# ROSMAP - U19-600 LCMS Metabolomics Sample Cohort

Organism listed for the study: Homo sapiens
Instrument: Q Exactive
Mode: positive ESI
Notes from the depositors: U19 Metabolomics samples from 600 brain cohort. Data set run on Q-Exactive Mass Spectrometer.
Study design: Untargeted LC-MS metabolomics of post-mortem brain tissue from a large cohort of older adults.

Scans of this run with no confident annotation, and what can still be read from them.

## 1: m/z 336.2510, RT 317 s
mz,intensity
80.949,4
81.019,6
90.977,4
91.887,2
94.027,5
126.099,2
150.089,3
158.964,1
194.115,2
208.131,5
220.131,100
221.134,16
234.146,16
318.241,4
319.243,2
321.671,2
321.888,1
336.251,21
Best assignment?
C18H35NNaO3+; most likely C18H35NO3 as [M+Na]+. No structure assigned. This scan alone may not settle the call. Estimated probability 0.77.
Peaks:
  94.027 = C3H5NNaO+
  208.131 = C10H19NNaO2+
  220.131 = C11H19NNaO2+
  234.146 = C12H21NNaO2+
  336.251 = C18H35NNaO3+ precursor

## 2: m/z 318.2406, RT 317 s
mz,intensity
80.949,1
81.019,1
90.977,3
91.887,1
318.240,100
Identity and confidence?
Composition C18H33NNaO2+; not identified further. Another ion of the same compound would help confirm this.

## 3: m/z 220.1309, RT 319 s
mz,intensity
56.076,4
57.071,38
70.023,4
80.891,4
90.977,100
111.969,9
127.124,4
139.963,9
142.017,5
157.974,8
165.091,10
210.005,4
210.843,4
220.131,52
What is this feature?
Likely inorganic or metal-containing ion. This scan alone may not settle the call. Estimated probability 0.78.

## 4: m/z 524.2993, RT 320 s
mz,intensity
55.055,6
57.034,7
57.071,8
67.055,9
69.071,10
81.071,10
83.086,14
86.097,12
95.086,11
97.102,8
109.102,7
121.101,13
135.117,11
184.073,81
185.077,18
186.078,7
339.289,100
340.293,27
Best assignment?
Composition C24H47NO9P+; not identified further. Class: Glycerophospholipids. Estimated probability 0.91.
Peaks:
  55.055 = C4H7+
  57.034 = C3H5O+
  57.071 = C4H9+
  67.055 = C5H7+
  69.071 = C5H9+
  81.071 = C6H9+
  83.086 = C6H11+
  86.097 = C5H12N+
  95.086 = C7H11+
  97.102 = C7H13+
  109.102 = C8H13+
  121.101 = C9H13+
  135.117 = C10H15+
  184.073 = C5H15NO4P+

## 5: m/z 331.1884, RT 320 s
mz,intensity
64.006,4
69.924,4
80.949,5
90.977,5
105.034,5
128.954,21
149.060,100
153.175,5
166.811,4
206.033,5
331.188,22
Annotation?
[M+Na]+ of C18H28O4; best candidate, uncertain: 2-(2-heptoxyethoxy)ethyl benzoate, CCCCCCCOCCOCCOC(=O)c1ccccc1. This scan alone may not settle the call. Estimated probability 0.53.
Peaks:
  105.034 = C7H5O+
  149.060 = C9H9O2+
  331.188 = C18H28NaO4+ precursor
Chance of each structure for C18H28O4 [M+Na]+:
  2-(2-heptoxyethoxy)ethyl benzoate, CCCCCCCOCCOCCOC(=O)c1ccccc1, p=0.53
  none of these, p=0.47

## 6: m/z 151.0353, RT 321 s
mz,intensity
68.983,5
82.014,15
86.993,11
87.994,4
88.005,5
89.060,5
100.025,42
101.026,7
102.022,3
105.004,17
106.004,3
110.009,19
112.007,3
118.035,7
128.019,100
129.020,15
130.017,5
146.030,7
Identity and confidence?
Reads as magnesium adduct ion (MgC5H7N2O2+). Estimated probability 0.79.

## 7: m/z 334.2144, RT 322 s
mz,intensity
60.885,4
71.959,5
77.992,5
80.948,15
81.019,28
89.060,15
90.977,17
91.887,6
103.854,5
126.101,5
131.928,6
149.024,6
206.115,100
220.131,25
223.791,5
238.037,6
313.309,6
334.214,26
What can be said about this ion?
Tentative composition C18H33KNO2+. Another ion of the same compound would help confirm this. Some main peaks are unassigned, so the spectrum may be mixed.

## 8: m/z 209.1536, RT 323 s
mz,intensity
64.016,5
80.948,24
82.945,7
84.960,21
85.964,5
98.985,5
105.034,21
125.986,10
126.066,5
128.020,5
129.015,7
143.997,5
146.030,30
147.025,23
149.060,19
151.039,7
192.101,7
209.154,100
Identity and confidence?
Tentative composition C13H21O2+. This scan alone may not settle the call.

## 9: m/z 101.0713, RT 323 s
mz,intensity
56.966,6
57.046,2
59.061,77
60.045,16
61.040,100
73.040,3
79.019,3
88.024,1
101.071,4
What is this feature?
Tentative composition C4H9N2O+. Estimated probability 0.80.
Peaks:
  59.061 = C2H7N2+ (C2H2O lost)
  60.045 = C2H6NO+ (C2H3N lost)
  101.071 = C4H9N2O+ precursor

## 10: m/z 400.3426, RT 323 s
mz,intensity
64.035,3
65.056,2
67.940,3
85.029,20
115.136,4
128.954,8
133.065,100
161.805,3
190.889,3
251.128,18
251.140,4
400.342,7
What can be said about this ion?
Composition C23H46NO4+; not identified further. Class: Fatty Acyls. This scan alone may not settle the call. Estimated probability 0.98.
Peaks:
  85.029 = C4H5O2+
  133.065 = C9H9O+
  400.342 = C23H46NO4+ precursor

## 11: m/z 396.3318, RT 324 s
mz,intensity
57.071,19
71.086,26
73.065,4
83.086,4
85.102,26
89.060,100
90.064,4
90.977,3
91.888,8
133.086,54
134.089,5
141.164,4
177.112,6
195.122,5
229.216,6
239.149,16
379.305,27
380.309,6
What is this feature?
Tentatively 2-[2-[2-[2-(2-decoxyethoxy)ethoxy]ethoxy]ethoxy]ethanol, CCCCCCCCCCOCCOCCOCCOCCOCCO or a related isomer (C20H42O6, [M+NH4]+). Class: Organooxygen compounds. Estimated probability 0.52.
Peaks:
  57.071 = C4H9+
  71.086 = C5H11+
  85.102 = C6H13+
  89.060 = C4H9O2+
  133.086 = C6H13O3+
  177.112 = C8H17O4+
  195.122 = C8H19O5+
  239.149 = C10H23O6+
Chance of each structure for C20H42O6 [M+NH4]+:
  2-[2-[2-[2-(2-decoxyethoxy)ethoxy]ethoxy]ethoxy]ethanol, CCCCCCCCCCOCCOCCOCCOCCOCCO, p=0.52
  CCCCC(C)CCCCOCCOCCOCCOCCOCCO, p=0.06
  CCCCCCC(C)CCOCCOCCOCCOCCOCCO, p=0.05
  CC(C)CCCCCCCOCCOCCOCCOCCOCCO, p=0.04
  CCCCCC(C)CCCOCCOCCOCCOCCOCCO, p=0.04
  none of these, p=0.29

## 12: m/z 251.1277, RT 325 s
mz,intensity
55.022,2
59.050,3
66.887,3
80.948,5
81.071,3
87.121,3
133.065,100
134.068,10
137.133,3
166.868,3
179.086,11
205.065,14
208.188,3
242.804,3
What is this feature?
C14H19O4+; most likely C14H18O4 as [M+H]+. No structure assigned. Estimated probability 0.89.
Peaks:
  133.065 = C9H9O+
  179.086 = C14H11+ (H8O4 lost)
Chance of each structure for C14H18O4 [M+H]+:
  Cinoxate, CCOCCOC(=O)C=Cc1ccc(OC)cc1, p=0.39
  none of these, p=0.61

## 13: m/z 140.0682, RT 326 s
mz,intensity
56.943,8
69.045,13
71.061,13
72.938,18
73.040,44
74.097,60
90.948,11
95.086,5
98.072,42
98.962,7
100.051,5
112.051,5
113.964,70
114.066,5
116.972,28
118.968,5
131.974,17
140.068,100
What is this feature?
By mass alone: 112.051 C4H6N3O+, 100.051 C3H6N3O+, 98.072 C4H8N3+, 73.040 C2H5N2O+, 71.061 C3H7N2+, 69.045 C3H5N2+.

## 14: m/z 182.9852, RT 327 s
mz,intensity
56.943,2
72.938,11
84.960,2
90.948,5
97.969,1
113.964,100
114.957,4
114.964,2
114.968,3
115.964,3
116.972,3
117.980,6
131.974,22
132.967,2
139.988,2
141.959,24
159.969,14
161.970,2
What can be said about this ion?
Likely inorganic or metal-containing ion. Estimated probability 0.80.

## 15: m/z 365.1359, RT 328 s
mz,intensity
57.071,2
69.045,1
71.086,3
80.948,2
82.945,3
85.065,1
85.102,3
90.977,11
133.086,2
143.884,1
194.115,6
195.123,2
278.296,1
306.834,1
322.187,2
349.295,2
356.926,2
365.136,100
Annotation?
Composition C20H22NaO5+; not identified further. Another ion of the same compound would help confirm this.
